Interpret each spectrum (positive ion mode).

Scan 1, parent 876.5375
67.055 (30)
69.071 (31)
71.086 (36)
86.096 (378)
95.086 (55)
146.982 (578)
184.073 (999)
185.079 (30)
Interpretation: By mass alone: 95.086 C7H11+, 86.096 C5H12N+. Retention time: 6.1 min.

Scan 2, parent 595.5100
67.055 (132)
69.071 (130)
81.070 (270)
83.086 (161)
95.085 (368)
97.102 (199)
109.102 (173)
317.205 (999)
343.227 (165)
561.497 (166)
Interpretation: By mass alone: 109.102 C8H13+, 97.102 C7H13+, 95.085 C7H11+, 83.086 C6H11+, 81.070 C6H9+. Retention time: 6.2 min.

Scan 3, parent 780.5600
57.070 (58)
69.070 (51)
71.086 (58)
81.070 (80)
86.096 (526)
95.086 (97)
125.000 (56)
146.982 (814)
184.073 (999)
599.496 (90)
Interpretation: By mass alone: 95.086 C7H11+, 86.096 C5H12N+, 81.070 C6H9+, 71.086 C5H11+, 57.070 C4H9+. Retention time: 5.8 min.

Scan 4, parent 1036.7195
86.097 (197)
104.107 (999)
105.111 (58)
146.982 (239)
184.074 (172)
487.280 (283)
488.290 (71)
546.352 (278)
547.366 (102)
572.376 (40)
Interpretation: By mass alone: 104.107 C5H14NO+, 86.097 C5H12N+. Retention time: 5.4 min.

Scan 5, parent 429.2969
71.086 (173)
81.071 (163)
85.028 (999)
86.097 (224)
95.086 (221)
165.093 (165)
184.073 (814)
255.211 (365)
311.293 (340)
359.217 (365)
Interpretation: By mass alone: 95.086 C7H11+, 86.097 C5H12N+, 85.028 C4H5O2+, 81.071 C6H9+, 71.086 C5H11+. Retention time: 5.3 min.

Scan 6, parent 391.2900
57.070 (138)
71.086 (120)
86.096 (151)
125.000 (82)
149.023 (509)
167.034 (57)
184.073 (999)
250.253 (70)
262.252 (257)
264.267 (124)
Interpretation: By mass alone: 86.096 C5H12N+, 71.086 C5H11+, 57.070 C4H9+. Retention time: 5.3 min.

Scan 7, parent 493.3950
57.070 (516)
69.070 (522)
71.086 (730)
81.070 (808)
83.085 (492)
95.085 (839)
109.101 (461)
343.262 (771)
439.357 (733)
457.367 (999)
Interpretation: By mass alone: 95.085 C7H11+, 81.070 C6H9+, 71.086 C5H11+, 69.070 C5H9+, 57.070 C4H9+. Retention time: 5.5 min.

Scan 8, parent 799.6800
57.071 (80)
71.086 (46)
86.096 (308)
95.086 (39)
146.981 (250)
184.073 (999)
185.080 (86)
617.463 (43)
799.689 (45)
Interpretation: By mass alone: 86.096 C5H12N+, 57.071 C4H9+. Retention time: 6.8 min.

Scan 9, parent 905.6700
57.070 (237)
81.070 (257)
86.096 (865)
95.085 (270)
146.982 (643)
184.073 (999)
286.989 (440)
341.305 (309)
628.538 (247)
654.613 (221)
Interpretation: By mass alone: 95.085 C7H11+, 86.096 C5H12N+, 81.070 C6H9+, 57.070 C4H9+. Retention time: 7.7 min.

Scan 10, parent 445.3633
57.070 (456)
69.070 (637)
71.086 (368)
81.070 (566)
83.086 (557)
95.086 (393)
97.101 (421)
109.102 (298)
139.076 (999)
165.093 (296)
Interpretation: Best ion formula, uncertain: C29H49O3+. This scan alone may not settle the call. Estimated probability 0.74. Retention time: 6.3 min.

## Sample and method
Species: Homo sapiens
MS platform: Q Exactive
Preparation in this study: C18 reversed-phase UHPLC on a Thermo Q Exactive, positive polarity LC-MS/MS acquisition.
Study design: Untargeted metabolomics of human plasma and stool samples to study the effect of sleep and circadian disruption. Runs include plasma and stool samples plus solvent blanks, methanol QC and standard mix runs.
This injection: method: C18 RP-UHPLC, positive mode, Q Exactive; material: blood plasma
Title: ONR HumanStudy
Tags: Sleep
Repository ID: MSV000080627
